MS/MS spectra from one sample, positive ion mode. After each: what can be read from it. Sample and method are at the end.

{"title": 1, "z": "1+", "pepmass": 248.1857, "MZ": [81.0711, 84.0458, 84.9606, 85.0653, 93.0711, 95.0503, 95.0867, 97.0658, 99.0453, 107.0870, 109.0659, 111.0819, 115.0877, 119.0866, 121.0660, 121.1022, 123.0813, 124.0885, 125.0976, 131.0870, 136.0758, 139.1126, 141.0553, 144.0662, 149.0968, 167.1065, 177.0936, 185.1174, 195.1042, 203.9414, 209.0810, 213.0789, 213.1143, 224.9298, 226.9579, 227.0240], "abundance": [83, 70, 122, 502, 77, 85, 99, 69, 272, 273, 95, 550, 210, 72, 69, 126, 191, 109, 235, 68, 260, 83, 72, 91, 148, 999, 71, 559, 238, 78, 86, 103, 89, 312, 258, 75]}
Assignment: Best ion formula, uncertain: C12H26NO4+. Confidence 0.85. Eluted at 1.3 min.
Peaks: 85.0653 C5H9O+; 97.0658 C6H9O+; 119.0866 C9H11+; 121.1022 C9H13+; 123.0813 C8H11O+; 139.1126 C9H15O+; 149.0968 C10H13O+; 167.1065 C10H15O2+; 185.1174 C10H17O3+

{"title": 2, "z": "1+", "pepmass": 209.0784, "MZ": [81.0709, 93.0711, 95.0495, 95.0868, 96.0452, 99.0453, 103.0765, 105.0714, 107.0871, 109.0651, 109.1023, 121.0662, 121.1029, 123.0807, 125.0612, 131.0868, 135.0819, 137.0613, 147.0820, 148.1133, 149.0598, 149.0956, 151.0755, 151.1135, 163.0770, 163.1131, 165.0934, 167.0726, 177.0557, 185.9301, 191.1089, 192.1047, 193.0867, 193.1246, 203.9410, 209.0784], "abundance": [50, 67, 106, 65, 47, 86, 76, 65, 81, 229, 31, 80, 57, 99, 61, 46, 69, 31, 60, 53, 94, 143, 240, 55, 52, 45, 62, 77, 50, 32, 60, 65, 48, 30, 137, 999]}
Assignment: Fragments with one fitting formula: 123.0807 C8H11O+, 109.0651 C7H9O+, 95.0495 C6H7O+. No confident formula. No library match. Eluted at 1.3 min.

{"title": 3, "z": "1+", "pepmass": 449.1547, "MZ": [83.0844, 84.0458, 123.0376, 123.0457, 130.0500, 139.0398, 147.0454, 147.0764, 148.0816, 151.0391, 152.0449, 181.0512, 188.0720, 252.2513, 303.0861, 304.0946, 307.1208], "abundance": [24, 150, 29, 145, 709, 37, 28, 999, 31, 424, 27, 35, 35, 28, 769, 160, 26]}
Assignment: Ion C21H25N2O9+, likely [M+H]+ of C21H24N2O9; structure open. Confidence 0.88. Eluted at 1.2 min.
Candidates for C21H24N2O9 [M+H]+, with the chance of each: 15% NC(=O)CCC(NCc1c(O)cc(O)c2c1OC(c1ccc(O)c(O)c1)C(O)C2)C(=O)O (in silico); 85% none of these
Peaks: 130.0500 C5H8NO3+; 147.0764 C5H11N2O3+; 151.0391 C8H7O3+; 303.0861 C16H15O6+; 304.0946 C16H16O6+•

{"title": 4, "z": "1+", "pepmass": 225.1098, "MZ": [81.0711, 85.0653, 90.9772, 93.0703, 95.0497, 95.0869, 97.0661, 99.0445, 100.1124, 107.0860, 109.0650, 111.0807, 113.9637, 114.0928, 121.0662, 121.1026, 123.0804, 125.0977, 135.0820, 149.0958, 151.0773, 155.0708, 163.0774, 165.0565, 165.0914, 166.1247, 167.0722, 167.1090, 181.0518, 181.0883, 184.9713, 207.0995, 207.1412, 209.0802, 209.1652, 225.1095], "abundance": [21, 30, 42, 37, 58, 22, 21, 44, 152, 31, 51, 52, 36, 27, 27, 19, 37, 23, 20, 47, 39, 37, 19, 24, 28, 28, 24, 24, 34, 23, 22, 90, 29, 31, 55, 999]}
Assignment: Best ion formula, uncertain: C10H18NaO4+. Eluted at 1.3 min.

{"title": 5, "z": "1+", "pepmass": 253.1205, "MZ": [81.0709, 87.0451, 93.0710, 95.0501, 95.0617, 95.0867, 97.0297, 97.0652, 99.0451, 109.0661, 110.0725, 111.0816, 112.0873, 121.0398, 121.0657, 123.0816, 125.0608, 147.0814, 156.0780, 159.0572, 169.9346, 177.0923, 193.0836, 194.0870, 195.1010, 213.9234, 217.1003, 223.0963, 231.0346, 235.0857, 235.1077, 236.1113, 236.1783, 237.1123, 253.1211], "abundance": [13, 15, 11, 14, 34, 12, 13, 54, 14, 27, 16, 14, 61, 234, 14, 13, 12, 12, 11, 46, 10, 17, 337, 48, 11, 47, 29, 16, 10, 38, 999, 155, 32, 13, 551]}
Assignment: Fragments with one fitting formula: 112.0873 C5H10N3+, 97.0652 C6H9O+. No confident formula. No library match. Eluted at 1.3 min.

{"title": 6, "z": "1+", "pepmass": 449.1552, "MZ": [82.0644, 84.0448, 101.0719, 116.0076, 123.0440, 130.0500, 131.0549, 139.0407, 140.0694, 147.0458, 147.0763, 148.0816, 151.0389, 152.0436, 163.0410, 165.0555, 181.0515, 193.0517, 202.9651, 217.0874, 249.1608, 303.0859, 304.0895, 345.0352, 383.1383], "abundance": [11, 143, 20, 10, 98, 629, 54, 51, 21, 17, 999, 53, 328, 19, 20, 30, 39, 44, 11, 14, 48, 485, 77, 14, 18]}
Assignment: Ion C21H25N2O9+, likely [M+H]+ of C21H24N2O9; structure open. Confidence 0.88. Eluted at 1.3 min.
Candidates for C21H24N2O9 [M+H]+, with the chance of each: 15% NC(=O)CCC(NCc1c(O)cc(O)c2c1OC(c1ccc(O)c(O)c1)C(O)C2)C(=O)O (in silico); 85% none of these
Peaks: 84.0448 C4H6NO+; 123.0440 C7H7O2+; 130.0500 C5H8NO3+; 147.0763 C5H11N2O3+; 151.0389 C8H7O3+; 249.1608 C14H21N2O2+; 303.0859 C16H15O6+

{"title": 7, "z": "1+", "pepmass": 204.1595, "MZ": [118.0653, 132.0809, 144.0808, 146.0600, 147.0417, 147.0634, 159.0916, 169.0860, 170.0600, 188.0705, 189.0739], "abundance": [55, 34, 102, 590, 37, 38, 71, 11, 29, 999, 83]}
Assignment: Best ion formula, uncertain: C10H22NO3+. This spectrum alone may not be enough to confirm it. Much of the strong signal is not assigned to this ion. Eluted at 1.2 min.

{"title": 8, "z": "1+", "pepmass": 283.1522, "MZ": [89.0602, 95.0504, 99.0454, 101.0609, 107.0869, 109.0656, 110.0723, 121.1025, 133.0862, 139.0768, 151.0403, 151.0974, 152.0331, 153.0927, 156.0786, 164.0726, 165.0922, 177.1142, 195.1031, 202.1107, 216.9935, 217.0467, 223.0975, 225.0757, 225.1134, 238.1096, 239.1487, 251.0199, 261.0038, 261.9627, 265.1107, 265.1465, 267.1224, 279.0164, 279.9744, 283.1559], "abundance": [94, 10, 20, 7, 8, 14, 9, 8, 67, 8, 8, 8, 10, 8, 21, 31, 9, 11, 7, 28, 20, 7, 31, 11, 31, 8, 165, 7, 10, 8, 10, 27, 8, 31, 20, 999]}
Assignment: Fragments with one fitting formula: 133.0862 C6H13O3+, 89.0602 C4H9O2+. Possible markers: 133.0862 (polyethylene glycol unit), 89.0602 (polyethylene glycol unit). No confident formula. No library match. Eluted at 1.3 min.

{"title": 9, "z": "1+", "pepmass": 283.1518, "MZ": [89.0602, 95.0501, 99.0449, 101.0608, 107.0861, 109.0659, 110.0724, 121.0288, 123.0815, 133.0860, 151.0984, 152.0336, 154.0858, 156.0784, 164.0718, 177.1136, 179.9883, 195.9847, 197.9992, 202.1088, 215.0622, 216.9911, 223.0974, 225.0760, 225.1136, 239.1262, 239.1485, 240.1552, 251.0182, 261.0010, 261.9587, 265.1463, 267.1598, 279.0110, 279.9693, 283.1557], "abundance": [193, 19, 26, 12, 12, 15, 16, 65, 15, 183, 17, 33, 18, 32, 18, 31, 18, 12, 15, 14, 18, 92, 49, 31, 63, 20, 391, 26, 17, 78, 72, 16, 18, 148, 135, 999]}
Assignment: Fragments with one fitting formula: 133.0860 C6H13O3+, 89.0602 C4H9O2+. Possible markers: 133.0860 (polyethylene glycol unit), 89.0602 (polyethylene glycol unit). No confident formula. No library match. Eluted at 1.2 min.

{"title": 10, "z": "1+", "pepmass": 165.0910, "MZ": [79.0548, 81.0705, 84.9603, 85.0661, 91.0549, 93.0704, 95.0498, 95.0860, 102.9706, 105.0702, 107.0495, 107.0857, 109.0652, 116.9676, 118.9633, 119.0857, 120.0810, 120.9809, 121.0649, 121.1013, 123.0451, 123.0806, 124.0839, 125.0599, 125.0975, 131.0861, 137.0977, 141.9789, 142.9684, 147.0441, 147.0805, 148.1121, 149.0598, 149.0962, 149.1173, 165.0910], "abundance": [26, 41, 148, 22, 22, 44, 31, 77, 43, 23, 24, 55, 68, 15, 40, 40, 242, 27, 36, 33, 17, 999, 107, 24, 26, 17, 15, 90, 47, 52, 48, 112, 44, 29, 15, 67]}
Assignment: Neutral losses: C2H2O to 123.0806. Tentative formulas, best first: C10H13O2+ (score 0.65, explains 54%). If C10H13O2+: fragment formulas: 149.0598 C9H9O2+, 147.0805 C10H11O+, 123.0806 C8H11O+, 119.0857 C9H11+, 109.0652 C7H9O+, 107.0857 C8H11+, 95.0860 C7H11+, 93.0704 C7H9+, 81.0705 C6H9+. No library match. Eluted at 1.2 min.

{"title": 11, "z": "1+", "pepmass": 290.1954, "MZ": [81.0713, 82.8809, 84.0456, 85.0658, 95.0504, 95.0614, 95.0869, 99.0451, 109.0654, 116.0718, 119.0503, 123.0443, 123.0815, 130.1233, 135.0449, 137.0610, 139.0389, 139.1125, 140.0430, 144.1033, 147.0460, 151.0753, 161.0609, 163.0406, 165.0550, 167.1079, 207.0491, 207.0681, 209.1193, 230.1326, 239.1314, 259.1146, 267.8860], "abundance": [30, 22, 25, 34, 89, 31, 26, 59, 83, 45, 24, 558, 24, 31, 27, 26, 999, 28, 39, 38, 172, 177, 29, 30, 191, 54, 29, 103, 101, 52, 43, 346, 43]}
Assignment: No confident formula. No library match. Eluted at 1.2 min.

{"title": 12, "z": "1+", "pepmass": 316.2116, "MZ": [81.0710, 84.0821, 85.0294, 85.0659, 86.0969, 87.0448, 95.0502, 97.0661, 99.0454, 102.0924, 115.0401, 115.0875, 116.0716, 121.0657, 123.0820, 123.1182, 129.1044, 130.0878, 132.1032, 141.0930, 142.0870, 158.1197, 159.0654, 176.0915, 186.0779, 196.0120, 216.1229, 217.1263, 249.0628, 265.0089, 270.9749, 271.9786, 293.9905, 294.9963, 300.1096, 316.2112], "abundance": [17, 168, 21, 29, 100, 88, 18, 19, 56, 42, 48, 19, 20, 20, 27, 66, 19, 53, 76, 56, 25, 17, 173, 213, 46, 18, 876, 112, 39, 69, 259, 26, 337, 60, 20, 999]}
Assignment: Ion C16H30NO5+, likely [M+H]+ of C16H29NO5; structure open. Confidence 0.86. Eluted at 1.2 min.
Candidates for C16H29NO5 [M+H]+, with the chance of each: 38% COC(=O)CCC(=O)OCCN1C(C)(C)CC(O)CC1(C)C; 25% C=C(CC(=O)OC)OOCCN1C(C)(C)CC(O)CC1(C)C; 37% none of these
Peaks: 86.0969 C5H12N+; 87.0448 C4H7O2+; 102.0924 C5H12NO+; 159.0654 C7H11O4+; 176.0915 C7H14NO4+; 216.1229 C10H18NO4+; 316.2112 C16H30NO5+ precursor

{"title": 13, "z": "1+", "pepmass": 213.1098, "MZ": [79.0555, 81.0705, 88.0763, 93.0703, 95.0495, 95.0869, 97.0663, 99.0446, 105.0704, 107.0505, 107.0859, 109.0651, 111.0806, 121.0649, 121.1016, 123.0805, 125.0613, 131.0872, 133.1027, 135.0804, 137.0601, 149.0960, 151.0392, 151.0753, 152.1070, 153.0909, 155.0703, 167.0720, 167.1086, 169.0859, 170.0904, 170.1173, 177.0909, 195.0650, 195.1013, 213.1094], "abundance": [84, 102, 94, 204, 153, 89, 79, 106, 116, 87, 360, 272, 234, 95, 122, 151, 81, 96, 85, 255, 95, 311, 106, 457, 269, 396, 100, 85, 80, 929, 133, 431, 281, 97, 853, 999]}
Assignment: Best ion formula, uncertain: C9H18NaO4+. This spectrum alone may not be enough to confirm it. Eluted at 1.3 min.

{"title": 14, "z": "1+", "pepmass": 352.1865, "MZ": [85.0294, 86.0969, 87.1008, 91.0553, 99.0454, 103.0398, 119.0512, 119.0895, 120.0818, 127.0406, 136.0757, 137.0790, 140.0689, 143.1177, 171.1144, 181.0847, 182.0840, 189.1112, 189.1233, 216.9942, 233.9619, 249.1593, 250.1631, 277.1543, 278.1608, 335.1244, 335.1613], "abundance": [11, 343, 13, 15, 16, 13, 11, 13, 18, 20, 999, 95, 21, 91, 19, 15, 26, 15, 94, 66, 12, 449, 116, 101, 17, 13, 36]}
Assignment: [M+H]+ of C17H25N3O5; a weak lead is Tyr-Leu-Gly, CC(C)CC(NC(=O)C(N)Cc1ccc(O)cc1)C(=O)NCC(=O)O or something close to it. Confidence 0.52. Eluted at 1.2 min.
Candidates for C17H25N3O5 [M+H]+, with the chance of each: 40% Tyr-Leu-Gly, CC(C)CC(NC(=O)C(N)Cc1ccc(O)cc1)C(=O)NCC(=O)O; 11% Tyr-Ile-Gly, CCC(C)C(NC(=O)C(N)Cc1ccc(O)cc1)C(=O)NCC(=O)O; 49% none of these
Peaks: 86.0969 C5H12N+; 136.0757 C8H10NO+; 143.1177 C7H15N2O+; 189.1233 C8H17N2O3+; 249.1593 C14H21N2O2+; 277.1543 C15H21N2O3+

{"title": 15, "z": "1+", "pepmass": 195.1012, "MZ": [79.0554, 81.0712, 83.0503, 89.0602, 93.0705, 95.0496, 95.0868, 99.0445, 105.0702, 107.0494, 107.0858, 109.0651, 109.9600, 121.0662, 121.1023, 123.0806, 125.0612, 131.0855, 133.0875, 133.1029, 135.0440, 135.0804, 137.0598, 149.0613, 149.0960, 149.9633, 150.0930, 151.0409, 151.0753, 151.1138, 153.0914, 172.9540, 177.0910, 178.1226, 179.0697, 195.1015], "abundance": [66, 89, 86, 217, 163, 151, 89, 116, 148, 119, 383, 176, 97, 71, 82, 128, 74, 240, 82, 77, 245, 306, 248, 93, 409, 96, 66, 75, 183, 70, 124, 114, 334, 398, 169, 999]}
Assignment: Ion C11H15O3+, likely [M+H]+ of C11H14O3; structure open. Confidence 0.86. Eluted at 1.3 min.
Peaks: 93.0705 C7H9+; 95.0496 C6H7O+; 99.0445 C5H7O2+; 105.0702 C8H9+; 107.0494 C7H7O+; 107.0858 C8H11+; 109.0651 C7H9O+; 121.1023 C9H13+; 123.0806 C8H11O+; 131.0855 C10H11+; 135.0440 C8H7O2+; 135.0804 C9H11O+; 137.0598 C8H9O2+; 149.0960 C10H13O+; 151.0753 C9H11O2+; 153.0914 C9H13O2+; 177.0910 C11H13O2+; 179.0697 C10H11O3+; 195.1015 C11H15O3+ precursor

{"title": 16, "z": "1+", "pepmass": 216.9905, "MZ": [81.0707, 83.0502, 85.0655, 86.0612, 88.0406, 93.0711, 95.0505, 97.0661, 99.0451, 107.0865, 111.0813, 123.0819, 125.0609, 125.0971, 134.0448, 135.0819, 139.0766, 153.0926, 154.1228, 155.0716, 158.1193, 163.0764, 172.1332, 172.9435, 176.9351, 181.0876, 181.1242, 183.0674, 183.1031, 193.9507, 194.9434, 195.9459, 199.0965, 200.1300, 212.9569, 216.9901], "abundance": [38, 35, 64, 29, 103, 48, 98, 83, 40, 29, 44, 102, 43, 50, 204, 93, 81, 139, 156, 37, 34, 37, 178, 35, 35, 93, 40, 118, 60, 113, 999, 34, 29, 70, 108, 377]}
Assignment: No confident formula. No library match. Eluted at 1.2 min.

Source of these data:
Organism: Homo sapiens
Instrument: Q Exactive
Preparation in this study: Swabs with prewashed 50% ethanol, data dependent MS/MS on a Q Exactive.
Material: skin or object surface swab
Extract: 50% ethanol swab
Project: MS Group 4 Person 4.1 through 4.4
Accession: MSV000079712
